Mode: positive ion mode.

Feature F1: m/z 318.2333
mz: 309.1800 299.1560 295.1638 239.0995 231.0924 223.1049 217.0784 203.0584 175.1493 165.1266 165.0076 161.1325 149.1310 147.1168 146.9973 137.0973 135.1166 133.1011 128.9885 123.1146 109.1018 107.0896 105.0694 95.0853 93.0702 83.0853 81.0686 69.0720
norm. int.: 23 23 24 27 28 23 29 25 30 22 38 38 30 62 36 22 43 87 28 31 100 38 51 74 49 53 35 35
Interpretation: Low-mass fragments fit 109.1018 C8H13+, 93.0702 C7H9+, 83.0853 C6H11+. RT 415 s.

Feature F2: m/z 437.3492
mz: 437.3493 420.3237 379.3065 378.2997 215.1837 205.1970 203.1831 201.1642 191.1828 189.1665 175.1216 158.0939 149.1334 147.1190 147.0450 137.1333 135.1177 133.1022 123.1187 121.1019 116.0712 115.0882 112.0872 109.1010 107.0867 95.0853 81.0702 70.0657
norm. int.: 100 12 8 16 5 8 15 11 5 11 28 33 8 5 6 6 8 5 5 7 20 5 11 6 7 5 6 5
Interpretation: Probably FA 18:2 amide of arginine, C24H44N4O3, as [M+H]+. Confidence 0.77. RT 381 s.
Fragment ions: 70.0657 C4H8N+; 81.0702 C6H9+; 95.0853 C7H11+; 107.0867 C8H11+; 109.1010 C8H13+; 112.0872 C5H10N3+; 115.0882 C5H11N2O+; 116.0712 C5H10NO2+; 121.1019 C9H13+; 123.1187 C9H15+; 133.1022 C10H13+; 135.1177 C10H15+; 137.1333 C10H17+; 147.0450 C9H7O2+; 147.1190 C11H15+; 149.1334 C11H17+; 158.0939 C6H12N3O2+; 189.1665 C14H21+; 201.1642 C15H21+; 205.1970 C15H25+; 378.2997 C21H38N4O2+•; 420.3237 C24H42N3O3+ loss of NH3; 437.3493 C24H45N4O3+ (precursor)

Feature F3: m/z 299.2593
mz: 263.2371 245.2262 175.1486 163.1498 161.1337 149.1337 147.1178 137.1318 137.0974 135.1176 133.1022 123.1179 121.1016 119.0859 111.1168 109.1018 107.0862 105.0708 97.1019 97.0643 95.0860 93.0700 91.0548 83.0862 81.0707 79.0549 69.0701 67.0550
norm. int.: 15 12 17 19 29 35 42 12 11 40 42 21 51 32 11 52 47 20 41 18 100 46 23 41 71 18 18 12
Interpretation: A weak lead: FA 18:1;O, C18H34O3, [M+H]+. Confidence 0.51. RT 414 s.
Fragment ions: 67.0550 C5H7+; 69.0701 C5H9+; 79.0549 C6H7+; 81.0707 C6H9+; 83.0862 C6H11+; 91.0548 C7H7+; 93.0700 C7H9+; 95.0860 C7H11+; 97.0643 C6H9O+; 97.1019 C7H13+; 105.0708 C8H9+ loss of C10H26O3; 107.0862 C8H11+ loss of C10H24O3; 109.1018 C8H13+ loss of C10H22O3; 111.1168 C8H15+ loss of C10H20O3; 119.0859 C9H11+ loss of C9H24O3; 121.1016 C9H13+ loss of C9H22O3; 123.1179 C9H15+ loss of C9H20O3; 133.1022 C10H13+ loss of C8H22O3; 135.1176 C10H15+ loss of C8H20O3; 137.0974 C9H13O+ loss of C9H22O2; 147.1178 C11H15+ loss of C7H20O3; 149.1337 C11H17+ loss of C7H18O3; 161.1337 C12H17+ loss of C6H18O3; 163.1498 C12H19+ loss of C6H16O3; 263.2371 C18H31O+ loss of 2 H2O

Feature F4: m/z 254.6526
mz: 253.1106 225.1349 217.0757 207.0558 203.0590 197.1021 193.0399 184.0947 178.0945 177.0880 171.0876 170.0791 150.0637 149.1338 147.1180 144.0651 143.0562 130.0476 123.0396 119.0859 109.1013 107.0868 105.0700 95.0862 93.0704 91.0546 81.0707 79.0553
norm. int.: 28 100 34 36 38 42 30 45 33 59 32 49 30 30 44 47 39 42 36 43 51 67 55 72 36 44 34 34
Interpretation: No confident match or formula. RT 374 s.

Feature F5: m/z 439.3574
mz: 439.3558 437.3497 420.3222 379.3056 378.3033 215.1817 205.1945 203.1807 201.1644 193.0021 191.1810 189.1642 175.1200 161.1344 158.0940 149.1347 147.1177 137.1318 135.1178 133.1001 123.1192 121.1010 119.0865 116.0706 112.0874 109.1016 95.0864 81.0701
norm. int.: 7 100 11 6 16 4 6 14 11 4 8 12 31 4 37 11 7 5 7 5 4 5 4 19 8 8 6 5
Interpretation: Ion formula C30H47O2+; adduct and structure open. Much of the strong signal is not assigned to this ion. RT 380 s.

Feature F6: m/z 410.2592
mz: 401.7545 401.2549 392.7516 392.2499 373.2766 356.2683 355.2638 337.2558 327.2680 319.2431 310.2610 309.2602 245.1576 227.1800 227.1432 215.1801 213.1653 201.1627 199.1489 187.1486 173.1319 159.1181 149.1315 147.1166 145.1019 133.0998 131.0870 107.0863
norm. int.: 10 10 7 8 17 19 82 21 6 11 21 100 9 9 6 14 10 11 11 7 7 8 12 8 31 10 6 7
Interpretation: Low-mass fragments fit 159.1181 C12H15+, 145.1019 C11H13+, 131.0870 C10H11+, 107.0863 C8H11+. RT 358 s.

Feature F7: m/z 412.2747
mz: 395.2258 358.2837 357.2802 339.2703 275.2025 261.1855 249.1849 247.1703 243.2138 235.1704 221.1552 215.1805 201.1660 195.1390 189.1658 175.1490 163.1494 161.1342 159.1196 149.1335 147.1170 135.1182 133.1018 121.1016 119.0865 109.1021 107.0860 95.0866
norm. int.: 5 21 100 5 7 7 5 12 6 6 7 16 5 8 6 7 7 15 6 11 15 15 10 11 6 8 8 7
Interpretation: Low-mass fragments fit 163.1494 C12H19+, 161.1342 C12H17+, 149.1335 C11H17+, 135.1182 C10H15+, 133.1018 C10H13+, 119.0865 C9H11+, 109.1021 C8H13+, 107.0860 C8H11+, 95.0866 C7H11+. RT 377 s.

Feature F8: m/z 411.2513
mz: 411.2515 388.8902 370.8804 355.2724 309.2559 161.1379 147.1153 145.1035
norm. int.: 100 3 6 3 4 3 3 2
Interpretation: Best ion formula, uncertain: C24H36NaO4+. RT 361 s.

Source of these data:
Species: Mus musculus
Instrument: maXis
Preparation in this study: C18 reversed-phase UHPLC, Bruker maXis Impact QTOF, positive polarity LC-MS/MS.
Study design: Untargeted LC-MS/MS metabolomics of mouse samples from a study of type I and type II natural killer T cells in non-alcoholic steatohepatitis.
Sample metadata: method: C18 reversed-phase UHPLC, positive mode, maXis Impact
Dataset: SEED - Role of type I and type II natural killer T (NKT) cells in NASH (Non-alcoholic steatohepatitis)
Keywords: metabolomics, Non-alcoholic steatohepatitis
Repository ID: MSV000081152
